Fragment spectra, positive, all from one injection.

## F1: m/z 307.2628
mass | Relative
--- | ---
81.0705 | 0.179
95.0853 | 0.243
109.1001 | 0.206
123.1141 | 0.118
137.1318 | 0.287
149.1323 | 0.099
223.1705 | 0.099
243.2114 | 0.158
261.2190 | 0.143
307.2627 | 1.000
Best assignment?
Likely the lipid FA 18:3 ethyl ester (C20H34O2, [M+H]+). Retention 668 s.

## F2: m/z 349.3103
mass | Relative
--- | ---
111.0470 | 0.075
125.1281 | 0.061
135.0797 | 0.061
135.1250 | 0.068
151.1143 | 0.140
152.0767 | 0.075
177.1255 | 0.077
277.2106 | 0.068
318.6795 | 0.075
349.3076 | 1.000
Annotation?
Tentative composition C23H41O2+. This scan alone may not settle the call. Retention 685 s.

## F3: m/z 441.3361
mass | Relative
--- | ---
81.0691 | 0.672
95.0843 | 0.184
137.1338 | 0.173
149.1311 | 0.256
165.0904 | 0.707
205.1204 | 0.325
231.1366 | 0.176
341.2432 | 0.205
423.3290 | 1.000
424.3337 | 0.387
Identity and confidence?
Ion C29H45O3+, likely [M+H]+ of C29H44O3; structure open. Retention 683 s.

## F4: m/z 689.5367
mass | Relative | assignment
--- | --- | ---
95.0858 | 0.116 | C7H11+
121.1017 | 0.138 | 
147.1137 | 0.116 | 
159.1158 | 0.143 | C12H15+
199.1464 | 0.119 | C15H19+
313.2744 | 0.321 | 
355.2610 | 1.000 | C24H35O2+
357.2725 | 0.117 | 
653.5176 | 0.202 | 
654.5240 | 0.145 | 
Annotation?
Ion C42H73O7+, likely [M+H]+ of C42H72O7; structure open. This scan alone may not settle the call. Confidence 0.71. Retention 660 s.

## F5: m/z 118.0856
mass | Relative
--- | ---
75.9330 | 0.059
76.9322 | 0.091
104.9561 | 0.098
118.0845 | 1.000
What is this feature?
Tentative composition C5H12NO2+. This scan alone may not settle the call. Retention 667 s.

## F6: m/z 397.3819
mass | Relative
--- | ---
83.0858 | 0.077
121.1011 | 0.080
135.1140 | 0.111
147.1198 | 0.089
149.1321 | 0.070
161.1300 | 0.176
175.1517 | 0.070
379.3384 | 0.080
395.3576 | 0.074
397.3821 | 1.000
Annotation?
Tentative composition C29H49+. Retention 679 s.

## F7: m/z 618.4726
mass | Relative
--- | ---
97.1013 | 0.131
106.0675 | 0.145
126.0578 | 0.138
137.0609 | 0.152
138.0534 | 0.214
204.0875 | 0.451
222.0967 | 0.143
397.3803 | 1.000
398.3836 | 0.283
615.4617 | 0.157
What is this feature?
Tentative composition C37H64NO6+. Retention 667 s.

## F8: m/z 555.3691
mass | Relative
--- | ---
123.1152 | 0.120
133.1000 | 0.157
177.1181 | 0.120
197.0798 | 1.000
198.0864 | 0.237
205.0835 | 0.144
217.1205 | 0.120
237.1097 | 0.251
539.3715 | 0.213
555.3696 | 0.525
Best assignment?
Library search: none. No formula scored well. By mass alone: 133.1000 C10H13+. Retention 660 s.

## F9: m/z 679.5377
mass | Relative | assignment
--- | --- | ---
184.0720 | 0.156 | C5H15NO4P+
312.2874 | 0.050 | C19H38NO2+
520.5052 | 0.090 | C34H66NO2+
537.4857 | 0.063 | C34H65O4+
538.5197 | 1.000 | 
539.5220 | 0.309 | 
663.4385 | 0.052 | 
676.5029 | 0.048 | 
677.4095 | 0.076 | 
679.5369 | 0.257 | C36H76N2O7P+ (precursor)
What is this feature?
Tentative composition C36H76N2O7P+. Confidence 0.59. Retention 678 s.

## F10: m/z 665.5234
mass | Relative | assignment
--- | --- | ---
270.2779 | 0.076 | C17H36NO+
312.2933 | 0.082 | 
506.4928 | 0.090 | C33H64NO2+
522.4889 | 0.293 | 
523.4919 | 0.152 | 
524.5020 | 1.000 | C33H66NO3+
525.5053 | 0.385 | 
662.5007 | 0.215 | 
663.5043 | 0.267 | 
665.5217 | 0.368 | C35H74N2O7P+ (precursor)
Best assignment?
A weak lead: PE-Cer 33:0;O3, C35H73N2O7P, [M+H]+. Confidence 0.56. Retention 661 s.

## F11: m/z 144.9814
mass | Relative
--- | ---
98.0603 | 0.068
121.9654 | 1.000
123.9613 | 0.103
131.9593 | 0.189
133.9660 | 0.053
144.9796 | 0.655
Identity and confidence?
Likely inorganic or metal-containing ion. Confidence 0.80. Retention 679 s.

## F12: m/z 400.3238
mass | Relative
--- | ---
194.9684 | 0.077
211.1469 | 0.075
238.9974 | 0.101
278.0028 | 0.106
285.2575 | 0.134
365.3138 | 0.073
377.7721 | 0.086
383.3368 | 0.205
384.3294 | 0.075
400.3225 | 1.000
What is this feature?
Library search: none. No formula scored well. Retention 663 s.

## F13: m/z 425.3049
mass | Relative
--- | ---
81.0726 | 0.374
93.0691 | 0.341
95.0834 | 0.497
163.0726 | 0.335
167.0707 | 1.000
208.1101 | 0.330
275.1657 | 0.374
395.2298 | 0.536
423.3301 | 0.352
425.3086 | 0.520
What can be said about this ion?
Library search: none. No formula scored well. By mass alone: 93.0691 C7H9+. Retention 674 s.

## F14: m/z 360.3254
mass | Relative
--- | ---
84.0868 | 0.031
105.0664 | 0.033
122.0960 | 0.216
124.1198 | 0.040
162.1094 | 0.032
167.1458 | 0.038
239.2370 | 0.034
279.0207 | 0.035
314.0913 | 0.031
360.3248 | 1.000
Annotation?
Tentatively C16 0 N-Acyl 2-phenylethylamine, CCCCCCCCCCCCCCCC(=O)NCCc1ccccc1 or a related isomer (C24H41NO, [M+H]+). Retention 666 s.

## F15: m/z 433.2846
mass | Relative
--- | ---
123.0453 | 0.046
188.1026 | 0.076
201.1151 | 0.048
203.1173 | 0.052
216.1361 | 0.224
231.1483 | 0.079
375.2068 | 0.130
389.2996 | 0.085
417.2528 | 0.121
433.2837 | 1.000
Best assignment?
Ion C28H37N2O2+, likely [M+H]+ of C28H36N2O2; structure open. Retention 655 s.

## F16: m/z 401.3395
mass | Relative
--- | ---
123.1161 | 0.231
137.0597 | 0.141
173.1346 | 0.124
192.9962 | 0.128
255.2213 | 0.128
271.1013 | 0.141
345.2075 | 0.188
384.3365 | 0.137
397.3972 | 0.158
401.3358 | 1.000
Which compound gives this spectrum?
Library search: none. No formula scored well. By mass alone: 137.0597 C8H9O2+, 123.1161 C9H15+. Retention 666 s.

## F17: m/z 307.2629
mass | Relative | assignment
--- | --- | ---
81.0693 | 0.181 | C6H9+
95.0843 | 0.118 | C7H11+
109.1000 | 0.189 | C8H13+
123.1153 | 0.222 | C9H15+
124.1213 | 0.048 | 
135.1154 | 0.050 | C10H15+
137.1317 | 0.128 | C10H17+
243.2098 | 0.102 | C18H27+ (C2H8O2 lost)
261.2211 | 0.192 | C18H29O+ (C2H6O lost)
307.2615 | 1.000 | C20H35O2+ (precursor)
Which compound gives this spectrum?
Likely the lipid FA 18:3 ethyl ester (C20H34O2, [M+H]+). Confidence 0.80. Retention 669 s.

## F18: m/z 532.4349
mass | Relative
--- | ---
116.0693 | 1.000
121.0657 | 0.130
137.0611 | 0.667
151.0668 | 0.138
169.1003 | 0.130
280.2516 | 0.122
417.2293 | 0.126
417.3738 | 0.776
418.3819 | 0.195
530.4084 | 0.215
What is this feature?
Tentative composition C33H58NO4+. Retention 658 s.

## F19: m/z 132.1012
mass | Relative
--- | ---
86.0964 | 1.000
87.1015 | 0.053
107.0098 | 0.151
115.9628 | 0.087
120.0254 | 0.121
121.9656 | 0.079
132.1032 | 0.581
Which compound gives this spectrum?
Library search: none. Tentative formulas, best first: C6H14NO2+ 0.31. Neutral losses: CH2O2 to 86.0964. By mass alone: 86.0964 C5H12N+. Often a marker: 86.0964 (leucine or isoleucine immonium); isomers are possible. Retention 669 s.

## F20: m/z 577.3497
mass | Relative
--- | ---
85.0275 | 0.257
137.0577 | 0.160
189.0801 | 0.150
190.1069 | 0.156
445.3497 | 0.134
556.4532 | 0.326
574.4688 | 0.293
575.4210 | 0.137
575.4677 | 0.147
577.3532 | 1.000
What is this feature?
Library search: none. No formula scored well. By mass alone: 85.0275 C4H5O2+. Retention 661 s.

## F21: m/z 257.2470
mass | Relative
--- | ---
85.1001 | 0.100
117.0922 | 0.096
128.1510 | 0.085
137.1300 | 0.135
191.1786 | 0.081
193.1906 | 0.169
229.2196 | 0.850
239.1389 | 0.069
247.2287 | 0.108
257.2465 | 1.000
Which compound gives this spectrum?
Tentative composition C16H33O2+. Retention 683 s.

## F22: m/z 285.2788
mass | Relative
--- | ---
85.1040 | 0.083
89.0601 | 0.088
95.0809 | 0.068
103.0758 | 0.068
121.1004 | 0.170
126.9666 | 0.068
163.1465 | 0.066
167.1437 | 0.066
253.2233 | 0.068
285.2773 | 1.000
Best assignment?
Tentative composition C18H37O2+. Retention 676 s.

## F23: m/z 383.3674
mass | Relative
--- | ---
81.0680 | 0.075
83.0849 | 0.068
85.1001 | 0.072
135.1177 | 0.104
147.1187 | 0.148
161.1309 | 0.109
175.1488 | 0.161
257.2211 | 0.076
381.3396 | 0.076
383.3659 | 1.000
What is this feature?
Tentative composition C28H47+. This scan alone may not settle the call. Retention 658 s.

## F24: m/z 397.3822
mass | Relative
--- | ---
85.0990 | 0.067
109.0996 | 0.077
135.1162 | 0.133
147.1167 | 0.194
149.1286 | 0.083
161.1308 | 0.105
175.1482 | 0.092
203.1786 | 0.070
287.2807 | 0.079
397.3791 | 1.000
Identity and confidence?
Composition C29H49+; not identified further. Retention 681 s.

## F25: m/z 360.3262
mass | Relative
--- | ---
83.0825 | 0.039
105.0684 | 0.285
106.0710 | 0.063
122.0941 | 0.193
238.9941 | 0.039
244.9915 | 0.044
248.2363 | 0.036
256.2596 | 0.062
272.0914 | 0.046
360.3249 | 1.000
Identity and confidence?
Tentative composition C24H42NO+. Retention 664 s.

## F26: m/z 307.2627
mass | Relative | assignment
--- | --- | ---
81.0688 | 0.180 | C6H9+
95.0846 | 0.215 | C7H11+
109.1008 | 0.152 | C8H13+
123.1161 | 0.212 | C9H15+
137.1314 | 0.124 | C10H17+
151.1475 | 0.061 | C11H19+
163.1464 | 0.067 | C12H19+
243.2087 | 0.099 | C18H27+ (C2H8O2 lost)
261.2208 | 0.192 | C18H29O+ (C2H6O lost)
307.2627 | 1.000 | C20H35O2+ (precursor)
What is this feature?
Ion C20H35O2+, likely [M+H]+ of C20H34O2; structure open. Likely class: Fatty Acyls. Confidence 0.94. Retention 670 s.

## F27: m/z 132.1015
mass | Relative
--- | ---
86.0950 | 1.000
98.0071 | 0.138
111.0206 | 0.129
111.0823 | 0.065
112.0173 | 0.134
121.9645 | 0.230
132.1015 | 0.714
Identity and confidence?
Composition C6H14NO2+; not identified further. This scan alone may not settle the call. Retention 681 s.

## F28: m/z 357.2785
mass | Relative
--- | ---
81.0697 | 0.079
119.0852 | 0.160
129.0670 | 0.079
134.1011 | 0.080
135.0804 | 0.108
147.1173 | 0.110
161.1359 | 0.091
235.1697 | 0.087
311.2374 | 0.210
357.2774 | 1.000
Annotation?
Tentative composition C24H37O2+. Retention 680 s.

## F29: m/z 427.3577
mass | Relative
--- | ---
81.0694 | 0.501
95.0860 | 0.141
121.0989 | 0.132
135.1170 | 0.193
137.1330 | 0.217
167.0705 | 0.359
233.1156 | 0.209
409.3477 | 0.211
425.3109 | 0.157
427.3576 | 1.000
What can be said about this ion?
Tentative composition C29H47O2+. This scan alone may not settle the call. Retention 671 s.

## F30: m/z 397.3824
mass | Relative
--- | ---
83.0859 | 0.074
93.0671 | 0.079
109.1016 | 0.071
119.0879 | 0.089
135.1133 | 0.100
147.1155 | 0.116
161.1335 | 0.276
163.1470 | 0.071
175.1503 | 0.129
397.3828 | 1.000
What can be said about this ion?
Composition C29H49+; not identified further. This scan alone may not settle the call. Retention 682 s.

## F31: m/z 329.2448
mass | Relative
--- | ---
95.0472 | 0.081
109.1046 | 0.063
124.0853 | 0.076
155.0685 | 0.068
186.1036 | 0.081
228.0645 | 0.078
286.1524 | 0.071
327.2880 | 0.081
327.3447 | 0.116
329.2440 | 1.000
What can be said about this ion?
Composition C20H34NaO2+; not identified further. Another ion of the same compound would help confirm this. Retention 672 s.

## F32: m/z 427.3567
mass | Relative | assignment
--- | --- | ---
83.0874 | 0.116 | 
109.1032 | 0.120 | 
121.0995 | 0.204 | 
165.0899 | 1.000 | C10H13O2+
191.1061 | 0.151 | C12H15O2+
409.3516 | 0.181 | 
410.3431 | 0.128 | 
425.2989 | 0.116 | 
425.3542 | 0.158 | 
427.3580 | 0.334 | 
Best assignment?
Tentative composition C29H47O2+. Confidence 0.59. Retention 666 s.

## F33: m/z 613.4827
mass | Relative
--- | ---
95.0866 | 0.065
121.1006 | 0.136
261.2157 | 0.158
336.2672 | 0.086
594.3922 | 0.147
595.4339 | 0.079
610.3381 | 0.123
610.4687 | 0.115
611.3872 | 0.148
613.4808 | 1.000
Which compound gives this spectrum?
Composition C39H65O5+; not identified further. This scan alone may not settle the call. Retention 686 s.

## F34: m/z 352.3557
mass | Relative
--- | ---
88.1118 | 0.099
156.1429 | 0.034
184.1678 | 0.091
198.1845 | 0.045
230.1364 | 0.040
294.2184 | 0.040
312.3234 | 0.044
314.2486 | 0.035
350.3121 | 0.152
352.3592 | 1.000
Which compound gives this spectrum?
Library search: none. No formula scored well. By mass alone: 88.1118 C5H14N+. Retention 685 s.

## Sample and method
Sample origin: Mus musculus
Mass spectrometer: maXis
Health: autism spectrum disorder model
Project: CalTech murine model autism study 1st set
